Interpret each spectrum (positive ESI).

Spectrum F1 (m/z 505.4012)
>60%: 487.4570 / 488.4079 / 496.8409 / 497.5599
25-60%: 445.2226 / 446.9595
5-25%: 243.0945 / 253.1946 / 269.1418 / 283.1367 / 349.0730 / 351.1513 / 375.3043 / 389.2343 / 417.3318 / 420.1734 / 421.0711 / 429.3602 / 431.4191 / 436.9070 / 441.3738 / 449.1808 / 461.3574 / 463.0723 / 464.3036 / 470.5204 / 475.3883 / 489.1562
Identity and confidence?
Tentative composition C30H53N2O4+. A better scan would help confirm this. Elutes at 28.4 min.

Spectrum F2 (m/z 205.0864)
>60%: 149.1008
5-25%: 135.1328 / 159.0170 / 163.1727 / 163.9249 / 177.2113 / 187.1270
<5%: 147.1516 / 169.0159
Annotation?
Tentative composition C12H13O3+. A better scan would help confirm this. Some main peaks are unassigned, so the spectrum may be mixed. Elutes at 28.6 min.

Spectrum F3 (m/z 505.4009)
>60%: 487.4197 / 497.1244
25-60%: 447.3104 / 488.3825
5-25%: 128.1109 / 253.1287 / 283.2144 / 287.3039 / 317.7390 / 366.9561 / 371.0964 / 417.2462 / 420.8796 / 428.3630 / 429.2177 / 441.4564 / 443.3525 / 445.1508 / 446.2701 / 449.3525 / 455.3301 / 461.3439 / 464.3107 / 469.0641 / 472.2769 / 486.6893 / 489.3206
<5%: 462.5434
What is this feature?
The ion is C30H53N2O4+. A better scan would help confirm this. Some main peaks are unassigned, so the spectrum may be mixed. Elutes at 28.3 min.

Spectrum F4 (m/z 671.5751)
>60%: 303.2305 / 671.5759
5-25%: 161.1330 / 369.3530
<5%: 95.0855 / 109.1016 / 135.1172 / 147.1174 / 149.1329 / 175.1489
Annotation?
A weak lead: CE 18:2, C45H76O2, [M+Na]+. Estimated probability 0.58. Elutes at 28.3 min.
Peaks:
- m/z 671.5759 precursor
- m/z 369.3530 C27H45+
- m/z 303.2305 C18H32NaO2+
- m/z 161.1330 C12H17+
- m/z 147.1174 C11H15+

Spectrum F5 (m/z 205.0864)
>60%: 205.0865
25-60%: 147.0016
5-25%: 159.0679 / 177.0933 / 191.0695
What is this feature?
The ion is C12H13O3+. A better scan would help confirm this. Elutes at 28.1 min.

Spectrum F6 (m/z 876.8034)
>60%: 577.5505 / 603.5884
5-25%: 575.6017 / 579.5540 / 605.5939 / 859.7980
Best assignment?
The ion is C55H106NO6+. A better scan would help confirm this. Elutes at 28.1 min.

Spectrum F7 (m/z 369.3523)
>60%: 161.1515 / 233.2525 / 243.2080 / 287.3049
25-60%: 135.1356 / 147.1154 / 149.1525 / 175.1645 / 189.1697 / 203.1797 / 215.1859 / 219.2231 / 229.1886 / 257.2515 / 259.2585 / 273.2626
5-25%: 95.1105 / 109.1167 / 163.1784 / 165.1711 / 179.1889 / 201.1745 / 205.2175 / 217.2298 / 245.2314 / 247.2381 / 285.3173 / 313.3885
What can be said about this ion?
Tentative composition C27H45+. A better scan would help confirm this. Some main peaks are unassigned, so the spectrum may be mixed. Elutes at 28.2 min.

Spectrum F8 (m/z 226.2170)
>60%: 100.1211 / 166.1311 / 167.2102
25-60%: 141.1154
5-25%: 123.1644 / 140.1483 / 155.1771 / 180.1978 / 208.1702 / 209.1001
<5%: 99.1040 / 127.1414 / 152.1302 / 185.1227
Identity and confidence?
Tentative composition C14H28NO+. A better scan would help confirm this. Elutes at 28.4 min.

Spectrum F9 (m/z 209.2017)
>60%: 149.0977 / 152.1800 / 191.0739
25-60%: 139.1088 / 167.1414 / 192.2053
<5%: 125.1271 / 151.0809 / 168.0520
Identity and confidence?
The ion is C13H25N2+. A better scan would help confirm this. Elutes at 28.3 min.

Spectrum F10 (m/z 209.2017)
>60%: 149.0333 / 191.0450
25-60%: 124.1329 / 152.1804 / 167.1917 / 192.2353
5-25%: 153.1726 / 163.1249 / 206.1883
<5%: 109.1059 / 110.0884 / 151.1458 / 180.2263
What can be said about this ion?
The ion is C13H25N2+. A better scan would help confirm this. Elutes at 28.4 min.

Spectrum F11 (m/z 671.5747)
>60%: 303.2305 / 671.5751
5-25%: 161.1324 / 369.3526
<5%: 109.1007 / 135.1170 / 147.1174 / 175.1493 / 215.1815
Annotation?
A weak lead: CE 18:2, C45H76O2, [M+Na]+. Estimated probability 0.57. Elutes at 28.5 min.
Peaks:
- m/z 671.5751 precursor
- m/z 369.3526 C27H45+
- m/z 303.2305 C18H32NaO2+
- m/z 161.1324 C12H17+
- m/z 147.1174 C11H15+

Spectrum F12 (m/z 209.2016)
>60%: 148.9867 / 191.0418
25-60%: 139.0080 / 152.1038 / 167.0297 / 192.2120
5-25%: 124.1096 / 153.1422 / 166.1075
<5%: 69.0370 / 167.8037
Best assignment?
The ion is C13H25N2+. A better scan would help confirm this. Elutes at 28.6 min.

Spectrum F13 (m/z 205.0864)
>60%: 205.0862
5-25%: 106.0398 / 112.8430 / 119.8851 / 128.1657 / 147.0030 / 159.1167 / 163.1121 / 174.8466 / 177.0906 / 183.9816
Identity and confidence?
Tentative composition C12H13O3+. A better scan would help confirm this. Elutes at 28.6 min.

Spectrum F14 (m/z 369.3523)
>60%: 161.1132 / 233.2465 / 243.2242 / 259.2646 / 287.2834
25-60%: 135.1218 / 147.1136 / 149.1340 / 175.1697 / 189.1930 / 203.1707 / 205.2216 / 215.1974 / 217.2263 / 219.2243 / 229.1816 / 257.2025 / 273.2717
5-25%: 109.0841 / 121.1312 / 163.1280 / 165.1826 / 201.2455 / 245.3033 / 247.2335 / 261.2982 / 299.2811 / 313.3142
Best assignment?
Tentative composition C27H45+. A better scan would help confirm this. Some main peaks are unassigned, so the spectrum may be mixed. Elutes at 28.5 min.

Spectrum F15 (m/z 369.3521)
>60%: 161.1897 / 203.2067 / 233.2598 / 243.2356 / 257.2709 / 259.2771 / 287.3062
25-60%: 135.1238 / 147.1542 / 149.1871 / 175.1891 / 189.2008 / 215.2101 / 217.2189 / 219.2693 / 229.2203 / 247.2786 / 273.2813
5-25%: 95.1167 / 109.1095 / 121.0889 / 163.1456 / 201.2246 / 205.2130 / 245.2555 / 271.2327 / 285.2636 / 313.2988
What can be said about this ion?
The ion is C27H45+. A better scan would help confirm this. Some main peaks are unassigned, so the spectrum may be mixed. Elutes at 28.3 min.

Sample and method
Instrument: LTQ Velos ETD
Run type: pooled QC
Method: LC-MS/MS lipidomics, positive mode
Project: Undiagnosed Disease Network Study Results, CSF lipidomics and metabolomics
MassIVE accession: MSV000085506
